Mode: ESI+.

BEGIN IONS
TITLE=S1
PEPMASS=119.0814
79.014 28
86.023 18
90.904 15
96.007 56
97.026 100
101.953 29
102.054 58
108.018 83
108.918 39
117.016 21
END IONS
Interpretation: Ion formula probably C4H11N2O2+. Retention 1.4 min.

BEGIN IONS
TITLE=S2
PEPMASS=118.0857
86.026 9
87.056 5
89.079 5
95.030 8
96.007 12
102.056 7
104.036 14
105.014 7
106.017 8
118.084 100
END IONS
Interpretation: Small ions: 102.056 C4H8NO2+, 87.056 C3H7N2O+. Retention 1.2 min.

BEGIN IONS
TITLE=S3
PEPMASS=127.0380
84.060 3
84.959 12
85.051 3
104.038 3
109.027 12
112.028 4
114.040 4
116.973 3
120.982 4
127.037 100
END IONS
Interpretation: Ion formula probably C6H7O3+. This scan alone may not settle the call. Retention 1.9 min.

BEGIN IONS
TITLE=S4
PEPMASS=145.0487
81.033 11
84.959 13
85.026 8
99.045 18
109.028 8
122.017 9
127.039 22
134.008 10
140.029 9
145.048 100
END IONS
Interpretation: Mass differences fit H2O to 127.039, 2 H2O to 109.028, CH2O2 + H2O to 81.033. Small ions: 99.045 C5H7O2+. Retention 1.5 min.

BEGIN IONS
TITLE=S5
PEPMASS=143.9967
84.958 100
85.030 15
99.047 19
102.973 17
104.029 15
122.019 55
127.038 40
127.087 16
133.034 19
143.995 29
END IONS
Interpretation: Unassigned. Retention 1.4 min.

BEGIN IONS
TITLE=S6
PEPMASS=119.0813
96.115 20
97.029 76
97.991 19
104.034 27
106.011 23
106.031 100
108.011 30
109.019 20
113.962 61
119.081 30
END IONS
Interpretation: Ion formula probably C4H11N2O2+. Retention 1.7 min.

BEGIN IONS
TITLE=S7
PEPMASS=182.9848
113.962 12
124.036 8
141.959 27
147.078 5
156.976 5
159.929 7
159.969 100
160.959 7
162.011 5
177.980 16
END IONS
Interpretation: Likely inorganic or metal-containing ion. Retention 1.8 min.

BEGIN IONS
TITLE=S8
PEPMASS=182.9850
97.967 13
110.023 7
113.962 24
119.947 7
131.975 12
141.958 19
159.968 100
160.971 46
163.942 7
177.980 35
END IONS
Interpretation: Likely inorganic or metal-containing ion. Retention 1.3 min.

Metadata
Organism: Homo sapiens
Mass spectrometer: maXis
This injection: blank or medium control
Clinical group: cystic fibrosis
Method: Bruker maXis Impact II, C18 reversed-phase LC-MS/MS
Material: sputum
Extract: ethyl acetate and methanol
Data set: Longitudinal CF Sputum Samples
MassIVE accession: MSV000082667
